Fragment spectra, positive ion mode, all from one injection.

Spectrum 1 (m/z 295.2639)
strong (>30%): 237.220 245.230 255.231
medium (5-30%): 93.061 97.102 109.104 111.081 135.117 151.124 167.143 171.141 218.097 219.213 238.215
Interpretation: By mass alone: 97.102 C7H13+. Elutes at 7.1 min.

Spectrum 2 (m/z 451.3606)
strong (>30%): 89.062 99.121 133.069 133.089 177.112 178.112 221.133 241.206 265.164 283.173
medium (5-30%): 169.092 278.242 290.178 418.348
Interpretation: Tentative composition C24H51O7+. Some main peaks are unassigned, so the spectrum may be mixed. Elutes at 6.4 min.

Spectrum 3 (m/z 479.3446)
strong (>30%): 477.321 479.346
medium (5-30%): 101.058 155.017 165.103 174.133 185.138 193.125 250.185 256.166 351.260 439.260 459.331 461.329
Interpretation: Tentative composition C30H48NaO3+. This ion alone may not settle the call. Some main peaks are unassigned, so the spectrum may be mixed. Elutes at 8.1 min.

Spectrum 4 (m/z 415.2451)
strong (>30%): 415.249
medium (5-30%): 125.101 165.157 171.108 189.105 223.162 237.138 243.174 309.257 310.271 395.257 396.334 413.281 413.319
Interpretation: Unknown. Elutes at 7.8 min.

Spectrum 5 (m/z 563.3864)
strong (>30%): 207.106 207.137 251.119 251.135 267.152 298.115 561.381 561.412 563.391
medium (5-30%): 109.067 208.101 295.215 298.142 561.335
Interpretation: Unknown. Elutes at 7.9 min.

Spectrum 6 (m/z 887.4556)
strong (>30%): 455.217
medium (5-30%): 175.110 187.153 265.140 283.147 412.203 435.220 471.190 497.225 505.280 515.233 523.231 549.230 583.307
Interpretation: Tentative composition C42H72NaO18+. Elutes at 4.4 min.
Fragment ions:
- 265.140: C13H22NaO4+
- 523.231: C21H40NaO13+
- 549.230: C26H38NaO11+

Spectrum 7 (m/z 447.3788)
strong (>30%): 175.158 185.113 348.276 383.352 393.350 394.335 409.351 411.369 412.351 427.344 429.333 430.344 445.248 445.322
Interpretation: Tentative composition C29H51O3+. A better scan would help confirm this. Some main peaks are unassigned, so the spectrum may be mixed. Elutes at 7.5 min.

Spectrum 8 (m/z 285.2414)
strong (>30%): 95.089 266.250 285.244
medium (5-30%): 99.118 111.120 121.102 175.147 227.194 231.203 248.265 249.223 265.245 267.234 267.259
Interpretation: Tentative composition C17H33O3+. Some main peaks are unassigned, so the spectrum may be mixed. Elutes at 6.4 min.

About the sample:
Species: Homo sapiens
MS platform: maXis
Study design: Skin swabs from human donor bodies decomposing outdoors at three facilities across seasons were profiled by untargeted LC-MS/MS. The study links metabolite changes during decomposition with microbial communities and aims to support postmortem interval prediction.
Material: skin swab
Clinical group: deceased
Method: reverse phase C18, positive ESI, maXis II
Treatment: decomposition of donor body outdoors
Extract: 80% methanol
Study: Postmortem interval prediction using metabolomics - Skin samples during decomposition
